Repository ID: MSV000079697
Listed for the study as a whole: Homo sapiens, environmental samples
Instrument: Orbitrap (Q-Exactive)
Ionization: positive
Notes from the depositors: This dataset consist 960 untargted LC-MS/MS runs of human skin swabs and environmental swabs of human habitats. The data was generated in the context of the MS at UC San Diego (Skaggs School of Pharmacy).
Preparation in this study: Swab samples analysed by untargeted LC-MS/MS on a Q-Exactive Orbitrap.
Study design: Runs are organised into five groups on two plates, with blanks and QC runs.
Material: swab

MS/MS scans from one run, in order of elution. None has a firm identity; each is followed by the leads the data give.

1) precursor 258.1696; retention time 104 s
81.070 4 C6H9+
84.045 4 C4H6NO+
95.050 10 C6H7O+
95.086 6 C7H11+
97.065 6 C6H9O+
99.044 11 C5H7O2+
107.086 4 C8H11+
109.065 8 C7H9O+
111.081 5 C7H11O+
123.081 6
125.061 5
127.077 5
129.055 4 C6H9O3+
130.050 23 C5H8NO3+
130.124 5
135.080 6
139.075 9 C8H11O2+
141.091 7 C8H13O2+
156.140 9
165.091 5 C10H13O2+ (C3H11NO2 lost)
167.072 27
168.138 14 C10H18NO+ (C3H6O3 lost)
170.060 11
177.091 4
181.086 5 C10H13O3+ (C3H11NO lost)
183.100 6
195.104 5
196.133 100 C11H18NO2+ (C2H6O2 lost)
197.139 6
198.152 10
216.163 12
223.097 4
223.133 4 C13H19O3+ (H2O + NH3 lost)
225.115 7
241.106 6
242.138 44 C12H20NO4+ (CH4 lost)
-> Tentative composition C13H24NO4+.

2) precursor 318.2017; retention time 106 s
81.034 8 C5H5O+
81.070 7 C6H9+
85.040 24 C3H5N2O+
95.050 10 C6H7O+
97.065 8 C6H9O+
99.045 10 C5H7O2+
102.092 69 C5H12NO+
103.096 28
109.065 11 C7H9O+
113.071 14 C5H9N2O+
116.071 54 C5H10NO2+
123.044 8 C7H7O2+
123.082 8
123.117 11 C9H15+
124.120 11
127.075 7 C7H11O2+
139.039 26 C7H7O3+
139.077 8
159.076 24 C6H11N2O3+
170.059 14 C11H8NO+
171.063 9
182.092 15
185.080 10 C9H13O4+
186.087 8 C7H12N3O3+
197.080 9
198.084 8
200.103 100 C8H14N3O3+
201.106 11
204.050 8
249.148 10
263.091 9
264.094 25
265.107 8
267.124 10
267.163 9
300.191 21 C14H26N3O4+ (H2O lost)
-> Likely formula C14H27N3O5 ([M+H]+, ion C14H28N3O5+). This scan alone may not settle the call.

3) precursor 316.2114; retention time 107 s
81.034 4
81.070 6 C6H9+
84.081 3
102.092 100 C5H12NO+
103.095 6
115.039 5 C5H7O3+
123.117 23 C9H15+
124.120 3
128.107 4 C7H14NO+
170.057 8
182.057 2
185.081 7 C9H13O4+
194.057 3
197.081 6
200.103 3
209.080 2
221.080 3
251.091 3
263.091 12
281.102 3
316.211 53 C16H30NO5+ precursor
-> Likely formula C16H29NO5 ([M+H]+, ion C16H30NO5+).
Candidates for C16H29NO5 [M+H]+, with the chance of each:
11% COC(=O)CCC(=O)OCCN1C(C)(C)CC(O)CC1(C)C
3% CC1(C)CC(OC(=O)CCCC(=O)O)CC(C)(C)N1CCO (in silico)
3% COC(=O)CCC(=O)OC1CC(C)(C)N(CCO)C(C)(C)C1 (in silico)
83% not listed
